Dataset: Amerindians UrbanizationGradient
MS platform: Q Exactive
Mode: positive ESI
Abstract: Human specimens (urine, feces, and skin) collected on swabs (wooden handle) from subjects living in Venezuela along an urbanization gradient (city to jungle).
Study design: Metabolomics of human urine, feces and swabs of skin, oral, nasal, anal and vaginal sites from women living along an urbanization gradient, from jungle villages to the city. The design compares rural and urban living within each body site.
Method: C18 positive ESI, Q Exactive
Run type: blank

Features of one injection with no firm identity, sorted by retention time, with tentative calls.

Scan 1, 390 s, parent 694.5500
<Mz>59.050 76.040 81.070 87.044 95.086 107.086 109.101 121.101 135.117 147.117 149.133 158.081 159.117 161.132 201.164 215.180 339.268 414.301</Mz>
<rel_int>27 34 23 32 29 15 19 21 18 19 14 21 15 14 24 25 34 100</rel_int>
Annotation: By mass alone: 95.086 C7H11+, 87.044 C4H7O2+, 76.040 C2H6NO2+.

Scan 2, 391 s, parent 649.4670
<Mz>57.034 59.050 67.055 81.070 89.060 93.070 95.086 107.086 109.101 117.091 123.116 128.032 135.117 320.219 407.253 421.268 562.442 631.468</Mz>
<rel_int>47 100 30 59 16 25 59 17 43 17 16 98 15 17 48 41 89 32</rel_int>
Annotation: Best ion formula, uncertain: C36H66NaO8+.

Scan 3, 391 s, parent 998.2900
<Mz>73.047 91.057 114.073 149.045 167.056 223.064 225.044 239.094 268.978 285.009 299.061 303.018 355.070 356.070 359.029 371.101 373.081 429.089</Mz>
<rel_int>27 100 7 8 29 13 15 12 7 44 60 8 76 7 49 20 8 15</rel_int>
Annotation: Likely siloxane background ion. (p = 0.95)

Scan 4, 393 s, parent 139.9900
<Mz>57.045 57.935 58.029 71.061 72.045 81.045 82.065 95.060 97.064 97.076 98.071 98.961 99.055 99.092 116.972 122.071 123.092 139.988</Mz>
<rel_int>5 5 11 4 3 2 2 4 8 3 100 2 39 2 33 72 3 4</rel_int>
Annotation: No annotation.

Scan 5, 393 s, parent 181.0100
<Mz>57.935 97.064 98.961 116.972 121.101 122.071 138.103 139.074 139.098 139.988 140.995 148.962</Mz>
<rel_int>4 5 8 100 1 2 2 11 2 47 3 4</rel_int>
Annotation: Likely inorganic or metal-containing ion. A better scan would help confirm this. (p = 0.77)

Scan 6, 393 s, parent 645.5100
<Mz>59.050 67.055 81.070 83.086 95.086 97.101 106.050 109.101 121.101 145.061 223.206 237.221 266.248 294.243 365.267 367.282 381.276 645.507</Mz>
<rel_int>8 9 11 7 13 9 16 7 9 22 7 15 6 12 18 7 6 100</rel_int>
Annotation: By mass alone: 145.061 C5H9N2O3+, 106.050 C3H8NO3+, 95.086 C7H11+.

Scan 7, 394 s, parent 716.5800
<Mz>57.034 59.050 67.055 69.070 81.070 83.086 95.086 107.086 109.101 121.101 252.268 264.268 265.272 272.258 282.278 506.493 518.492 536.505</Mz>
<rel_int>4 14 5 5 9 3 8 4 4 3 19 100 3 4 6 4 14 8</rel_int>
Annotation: Best ion formula, uncertain: C44H78NO6+. A better scan would help confirm this. (p = 0.80)

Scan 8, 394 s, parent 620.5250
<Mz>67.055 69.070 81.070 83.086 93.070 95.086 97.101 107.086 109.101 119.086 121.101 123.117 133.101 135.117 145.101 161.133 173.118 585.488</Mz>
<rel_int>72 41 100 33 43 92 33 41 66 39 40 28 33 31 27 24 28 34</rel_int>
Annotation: Neutral losses: H2O + NH3 to 585.488. Assigned ions: 95.086 C7H11+, 81.070 C6H9+, 67.055 C5H7+. Best ion formula, uncertain: C38H70NO5+. (p = 0.53)
